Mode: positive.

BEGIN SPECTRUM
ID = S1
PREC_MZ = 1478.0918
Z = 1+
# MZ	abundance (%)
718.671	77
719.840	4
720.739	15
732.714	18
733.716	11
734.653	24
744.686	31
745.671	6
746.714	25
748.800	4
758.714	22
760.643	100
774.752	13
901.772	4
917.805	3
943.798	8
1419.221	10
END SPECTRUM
Best ion formula, uncertain: C82H156N2NaO14P2+. Another ion of the same compound would help confirm this. Much of the strong signal is not assigned to this ion. RT = 3473 s

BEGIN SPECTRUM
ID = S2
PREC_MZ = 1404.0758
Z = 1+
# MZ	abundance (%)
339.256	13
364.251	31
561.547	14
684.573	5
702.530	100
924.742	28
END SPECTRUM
Best ion formula, uncertain: C78H153N2O14P2+. Another ion of the same compound would help confirm this. Much of the strong signal is not assigned to this ion. RT = 3475 s

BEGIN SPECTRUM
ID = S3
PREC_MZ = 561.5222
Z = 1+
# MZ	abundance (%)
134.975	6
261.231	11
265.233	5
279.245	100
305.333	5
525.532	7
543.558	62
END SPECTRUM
Best ion formula, uncertain: C37H69O3+. This scan alone may not settle the call. Much of the strong signal is not assigned to this ion. RT = 3476 s

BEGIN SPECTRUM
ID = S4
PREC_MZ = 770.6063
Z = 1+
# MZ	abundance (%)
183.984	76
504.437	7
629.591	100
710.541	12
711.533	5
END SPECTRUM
Best ion formula, uncertain: C44H85NO7P+. This scan alone may not settle the call. RT = 3479 s

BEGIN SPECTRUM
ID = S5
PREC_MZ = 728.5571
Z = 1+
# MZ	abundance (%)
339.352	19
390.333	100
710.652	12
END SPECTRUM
Best ion formula, uncertain: C41H79NO7P+. RT = 3483 s

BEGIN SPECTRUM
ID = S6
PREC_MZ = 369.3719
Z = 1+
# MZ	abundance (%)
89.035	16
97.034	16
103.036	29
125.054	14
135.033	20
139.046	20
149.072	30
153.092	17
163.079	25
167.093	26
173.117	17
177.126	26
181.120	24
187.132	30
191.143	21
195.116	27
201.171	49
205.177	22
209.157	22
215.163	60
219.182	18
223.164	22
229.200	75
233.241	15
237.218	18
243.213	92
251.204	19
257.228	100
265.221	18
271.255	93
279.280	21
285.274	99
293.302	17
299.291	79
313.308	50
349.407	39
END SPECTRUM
Best ion formula, uncertain: C24H49O2+. Much of the strong signal is not assigned to this ion. RT = 3487 s

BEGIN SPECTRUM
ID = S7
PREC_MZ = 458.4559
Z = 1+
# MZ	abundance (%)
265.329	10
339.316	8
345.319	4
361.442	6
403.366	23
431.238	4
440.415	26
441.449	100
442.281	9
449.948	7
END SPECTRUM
Best ion formula, uncertain: C28H60NO3+. Much of the strong signal is not assigned to this ion. RT = 3491 s

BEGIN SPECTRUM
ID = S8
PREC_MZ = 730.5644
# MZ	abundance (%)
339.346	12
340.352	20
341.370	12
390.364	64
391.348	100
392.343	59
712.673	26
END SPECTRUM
Best ion formula, uncertain: C41H79NO7P+. What was isolated is the M+2 isotope of that ion. RT = 3492 s

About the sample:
Species: Homo sapiens
Mass spectrometer: LTQ Orbitrap Velos
Time: 12 hours
Treatment: MERS-CoV delta35 mutant infection
Material: Calu-3 2B4 cells
Method: lipidomics, positive mode
Dataset: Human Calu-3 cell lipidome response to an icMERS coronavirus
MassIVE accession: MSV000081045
